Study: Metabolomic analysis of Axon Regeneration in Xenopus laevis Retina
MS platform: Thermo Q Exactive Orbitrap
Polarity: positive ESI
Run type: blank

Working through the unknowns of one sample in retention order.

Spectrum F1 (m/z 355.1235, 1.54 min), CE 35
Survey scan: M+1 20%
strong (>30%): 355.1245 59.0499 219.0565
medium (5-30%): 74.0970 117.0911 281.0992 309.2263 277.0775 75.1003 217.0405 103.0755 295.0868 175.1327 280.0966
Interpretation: Precursor loses C6H6 to 277.0775. By mass alone: 74.0970 C4H12N+, 59.0499 C3H7O+.

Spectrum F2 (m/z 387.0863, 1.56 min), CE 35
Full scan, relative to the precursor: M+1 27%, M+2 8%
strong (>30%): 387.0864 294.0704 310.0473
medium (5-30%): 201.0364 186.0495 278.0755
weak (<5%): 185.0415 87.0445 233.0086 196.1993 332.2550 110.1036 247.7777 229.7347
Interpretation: By mass alone: 87.0445 C4H7O2+. Ranked ion formulas (unconfirmed): C20H19O6S+, score 0.10; C18H20NaO6S+, score 0.10.

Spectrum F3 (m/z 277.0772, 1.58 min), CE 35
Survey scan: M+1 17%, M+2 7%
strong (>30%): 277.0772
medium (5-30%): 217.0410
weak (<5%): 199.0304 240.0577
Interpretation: Ion formula probably C18H14OP+. This ion alone may not settle the call.

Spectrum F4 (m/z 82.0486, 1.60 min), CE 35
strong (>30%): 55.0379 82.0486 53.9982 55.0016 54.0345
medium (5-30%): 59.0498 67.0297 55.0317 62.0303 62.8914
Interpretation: Precursor loses HCN to 55.0379. The spectrum may be mixed.

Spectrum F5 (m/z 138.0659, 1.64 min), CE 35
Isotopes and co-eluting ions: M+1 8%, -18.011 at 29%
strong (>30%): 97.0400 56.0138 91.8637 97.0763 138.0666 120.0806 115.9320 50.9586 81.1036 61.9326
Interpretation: Ion formula probably C6H8N3O+. The call may need more than this one scan.

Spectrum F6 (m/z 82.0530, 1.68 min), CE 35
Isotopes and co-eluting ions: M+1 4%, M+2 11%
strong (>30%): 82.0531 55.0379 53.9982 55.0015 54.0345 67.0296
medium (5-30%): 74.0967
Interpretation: By mass alone: 67.0296 C3H3N2+, 54.0345 C3H4N+.

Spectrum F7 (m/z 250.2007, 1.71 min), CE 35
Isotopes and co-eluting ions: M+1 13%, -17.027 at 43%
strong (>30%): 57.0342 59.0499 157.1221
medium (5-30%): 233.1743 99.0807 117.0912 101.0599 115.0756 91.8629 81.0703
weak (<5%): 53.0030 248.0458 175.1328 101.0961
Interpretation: C12H28NO4+; most likely C12H24O4 as [M+NH4]+. No structure assigned.
Peaks: 53.0030: C3HO+; 57.0342: C3H5O+; 59.0499: C3H7O+; 81.0703: C6H9+; 99.0807: C6H11O+; 101.0599: C5H9O2+; 115.0756: C6H11O2+; 117.0912: C6H13O2+; 157.1221: C9H17O2+ loss of C3H11NO2; 233.1743: C12H25O4+ loss of NH3

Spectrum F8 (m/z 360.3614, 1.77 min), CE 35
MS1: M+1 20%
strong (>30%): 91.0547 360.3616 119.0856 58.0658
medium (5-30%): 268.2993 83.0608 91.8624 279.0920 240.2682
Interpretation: Ranked ion formulas (unconfirmed): C25H46N+, score 0.82. If C25H46N+: main product ions: 268.2993 C18H38N+, 240.2682 C16H34N+, 119.0856 C9H11+, 91.0547 C7H7+, 58.0658 C3H8N+.

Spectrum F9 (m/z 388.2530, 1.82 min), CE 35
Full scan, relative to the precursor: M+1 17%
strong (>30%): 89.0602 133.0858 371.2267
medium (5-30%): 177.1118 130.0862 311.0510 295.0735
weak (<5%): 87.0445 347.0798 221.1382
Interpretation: [M+NH4]+ of C16H34O9, probably Octaethylene glycol, OCCOCCOCCOCCOCCOCCOCCOCCO. Class: Organooxygen compounds.
Ranked candidates for C16H34O9 [M+NH4]+: Octaethylene glycol, OCCOCCOCCOCCOCCOCCOCCOCCO: 90%; other: 10%
Peaks: 87.0445: C4H7O2+; 89.0602: C4H9O2+ (piece *CCOCCO); 133.0858: C6H13O3+ (piece *CCOCCOCCO); 177.1118: C8H17O4+ (piece *CCOCCOCCOCCO); 371.2267: C16H35O9+ loss of NH3

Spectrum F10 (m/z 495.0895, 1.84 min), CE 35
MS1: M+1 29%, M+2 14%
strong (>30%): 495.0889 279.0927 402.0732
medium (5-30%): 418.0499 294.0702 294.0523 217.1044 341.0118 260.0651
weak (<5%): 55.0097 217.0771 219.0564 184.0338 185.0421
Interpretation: Ion formula probably C30H23OS3+.

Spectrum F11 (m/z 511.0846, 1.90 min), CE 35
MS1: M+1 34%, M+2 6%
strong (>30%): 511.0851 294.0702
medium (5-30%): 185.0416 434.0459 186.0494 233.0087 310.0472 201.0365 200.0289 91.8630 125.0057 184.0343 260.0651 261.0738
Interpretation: Ranked ion formulas (unconfirmed): C23H20NaO12+, score 0.12.

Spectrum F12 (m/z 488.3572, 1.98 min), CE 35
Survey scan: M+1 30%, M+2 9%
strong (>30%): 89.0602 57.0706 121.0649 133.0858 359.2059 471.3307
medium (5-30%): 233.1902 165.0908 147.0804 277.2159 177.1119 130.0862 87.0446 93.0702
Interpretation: [M+NH4]+ of C26H46O7, probably CC(C)(C)CC(C)(C)c1ccc(OCCOCCOCCOCCOCCOCCO)cc1. Class: Benzene and substituted derivatives.
Ranked candidates for C26H46O7 [M+NH4]+: CC(C)(C)CC(C)(C)c1ccc(OCCOCCOCCOCCOCCOCCO)cc1: 77%; other: 23%
Peaks: 57.0706: C4H9+ (piece *C(C)(C)C); 87.0446: C4H7O2+; 93.0702: C7H9+; 121.0649: C8H9O+; 147.0804: C10H11O+; 165.0908: C10H13O2+; 233.1902: C16H25O+ (piece *CCOc1ccc(C(C)(C)CC(C)(C)C)cc1); 359.2059: C18H31O7+ (piece *c1ccc(OCCOCCOCCOCCOCCOCCO)cc1); 471.3307: C26H47O7+ loss of NH3

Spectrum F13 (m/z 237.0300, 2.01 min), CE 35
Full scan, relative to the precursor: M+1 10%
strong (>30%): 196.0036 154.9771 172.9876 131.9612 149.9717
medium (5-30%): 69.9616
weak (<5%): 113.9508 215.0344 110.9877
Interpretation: Reads as inorganic or metal-containing ion.

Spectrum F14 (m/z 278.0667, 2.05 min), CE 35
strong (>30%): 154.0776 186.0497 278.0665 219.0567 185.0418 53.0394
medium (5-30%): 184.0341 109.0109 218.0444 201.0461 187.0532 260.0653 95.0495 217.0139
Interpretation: By mass alone: 95.0495 C6H7O+, 53.0394 C4H5+. The spectrum may be mixed.

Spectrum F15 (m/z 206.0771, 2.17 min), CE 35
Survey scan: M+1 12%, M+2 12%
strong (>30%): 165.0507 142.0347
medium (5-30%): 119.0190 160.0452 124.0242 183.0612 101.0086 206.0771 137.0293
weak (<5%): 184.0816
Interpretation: Reads as magnesium adduct ion (MgC8H12N3O2+).

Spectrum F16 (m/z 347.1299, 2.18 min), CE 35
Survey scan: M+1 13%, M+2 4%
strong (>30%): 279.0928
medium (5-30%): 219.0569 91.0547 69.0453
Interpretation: By mass alone: 91.0547 C7H7+, 69.0453 C3H5N2+.

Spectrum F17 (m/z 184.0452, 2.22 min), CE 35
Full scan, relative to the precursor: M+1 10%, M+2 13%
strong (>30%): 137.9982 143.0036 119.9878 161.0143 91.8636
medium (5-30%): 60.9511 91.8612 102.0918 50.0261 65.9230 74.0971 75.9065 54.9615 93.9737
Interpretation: No annotation.

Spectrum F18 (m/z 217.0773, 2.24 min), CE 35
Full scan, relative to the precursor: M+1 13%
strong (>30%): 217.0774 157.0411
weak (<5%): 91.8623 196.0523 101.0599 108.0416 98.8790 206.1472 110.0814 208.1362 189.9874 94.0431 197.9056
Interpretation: Ion formula probably C13H14OP+. A better scan would help confirm this.

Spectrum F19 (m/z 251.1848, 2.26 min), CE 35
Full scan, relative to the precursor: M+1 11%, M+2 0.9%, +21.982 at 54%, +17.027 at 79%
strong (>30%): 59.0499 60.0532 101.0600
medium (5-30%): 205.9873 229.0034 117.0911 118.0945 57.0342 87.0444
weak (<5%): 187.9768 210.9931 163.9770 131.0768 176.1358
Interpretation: Ion formula probably C12H27O5+. This ion alone may not settle the call.
Peaks: 57.0342: C3H5O+; 59.0499: C3H7O+; 87.0444: C4H7O2+; 101.0600: C5H9O2+; 117.0911: C6H13O2+

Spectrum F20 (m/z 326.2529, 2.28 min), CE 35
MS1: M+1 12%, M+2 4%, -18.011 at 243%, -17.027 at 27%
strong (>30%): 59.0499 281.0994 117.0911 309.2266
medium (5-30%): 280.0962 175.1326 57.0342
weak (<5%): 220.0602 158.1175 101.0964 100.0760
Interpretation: Likely PPG (5), CC(O)COC(C)COC(C)COC(C)COC(C)CO or a close isomer (C15H32O6, [M+NH4]+). Class: Organooxygen compounds.
Ranked candidates for C15H32O6 [M+NH4]+: PPG (5), CC(O)COC(C)COC(C)COC(C)COC(C)CO: 33%; OCCCOCCCOCCCOCCCOCCCO: 9%; CC(O)COCC(C)OC(C)COCC(C)OC(C)CO: 3%; other: 55%
Peaks: 57.0342: C3H5O+; 59.0499: C3H7O+; 117.0911: C6H13O2+; 175.1326: C9H19O3+; 309.2266: C15H33O6+ loss of NH3

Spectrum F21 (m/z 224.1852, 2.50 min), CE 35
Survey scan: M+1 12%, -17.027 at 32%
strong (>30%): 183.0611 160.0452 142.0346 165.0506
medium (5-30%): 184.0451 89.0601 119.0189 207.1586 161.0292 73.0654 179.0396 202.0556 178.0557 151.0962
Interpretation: Ion formula probably C10H26NO4+. The call may need more than this one scan. Much of the strong signal is not assigned to this ion.

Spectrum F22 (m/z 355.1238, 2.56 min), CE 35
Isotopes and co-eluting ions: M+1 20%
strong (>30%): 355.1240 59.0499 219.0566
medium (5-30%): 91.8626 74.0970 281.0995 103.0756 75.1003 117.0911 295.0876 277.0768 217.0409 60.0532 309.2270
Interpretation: Precursor loses C6H6 to 277.0768. By mass alone: 74.0970 C4H12N+, 59.0499 C3H7O+.

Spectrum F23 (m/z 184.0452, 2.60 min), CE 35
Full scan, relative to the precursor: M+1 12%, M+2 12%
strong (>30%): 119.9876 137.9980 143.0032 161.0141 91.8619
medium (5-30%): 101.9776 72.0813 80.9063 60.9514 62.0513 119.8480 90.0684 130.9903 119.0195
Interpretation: Not annotated.

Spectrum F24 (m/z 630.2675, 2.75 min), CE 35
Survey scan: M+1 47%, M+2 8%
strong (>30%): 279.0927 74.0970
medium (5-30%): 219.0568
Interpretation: By mass alone: 74.0970 C4H12N+. Ranked ion formulas (unconfirmed): C29H45NO12P+, score 0.27.

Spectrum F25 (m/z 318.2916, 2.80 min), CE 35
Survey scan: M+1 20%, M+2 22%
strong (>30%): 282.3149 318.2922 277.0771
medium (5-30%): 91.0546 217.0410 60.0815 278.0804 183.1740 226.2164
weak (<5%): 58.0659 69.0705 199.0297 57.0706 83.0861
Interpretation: Precursor loses HCl to 282.3149. By mass alone: 91.0546 C7H7+, 60.0815 C3H10N+. Often a marker: 91.0546 (benzyl or tropylium); isomers are possible.

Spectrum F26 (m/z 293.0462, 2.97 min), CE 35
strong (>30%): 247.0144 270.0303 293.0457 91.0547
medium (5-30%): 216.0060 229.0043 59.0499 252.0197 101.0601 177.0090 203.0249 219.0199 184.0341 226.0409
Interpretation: By mass alone: 91.0547 C7H7+, 59.0499 C3H7O+. Often a marker: 91.0547 (benzyl or tropylium); isomers are possible.

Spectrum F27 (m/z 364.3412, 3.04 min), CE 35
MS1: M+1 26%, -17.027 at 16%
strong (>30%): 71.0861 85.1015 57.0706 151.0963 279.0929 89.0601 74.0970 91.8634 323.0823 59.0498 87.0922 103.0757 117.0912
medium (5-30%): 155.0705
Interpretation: Ion formula probably C20H46NO4+. A better scan would help confirm this.
Peaks: 57.0706: C4H9+; 59.0498: C3H7O+; 71.0861: C5H11+; 85.1015: C6H13+; 103.0757: C5H11O2+; 117.0912: C6H13O2+; 151.0963: C6H15O4+

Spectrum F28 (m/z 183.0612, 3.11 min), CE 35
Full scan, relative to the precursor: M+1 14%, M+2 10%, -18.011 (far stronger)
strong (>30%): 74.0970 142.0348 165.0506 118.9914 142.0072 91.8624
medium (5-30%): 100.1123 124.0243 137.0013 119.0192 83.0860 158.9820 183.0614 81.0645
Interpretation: Precursor loses H2O to 165.0506. By mass alone: 83.0860 C6H11+.

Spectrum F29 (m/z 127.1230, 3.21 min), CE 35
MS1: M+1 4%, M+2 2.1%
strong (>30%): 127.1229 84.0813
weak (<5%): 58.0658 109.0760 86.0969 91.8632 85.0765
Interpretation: C7H15N2+; most likely C7H14N2 as [M+H]+. No structure assigned.
Peaks: 58.0658: C3H8N+ loss of C4H7N; 84.0813: C5H10N+ loss of C2H5N; 86.0969: C5H12N+ loss of C2H3N; 127.1229: precursor
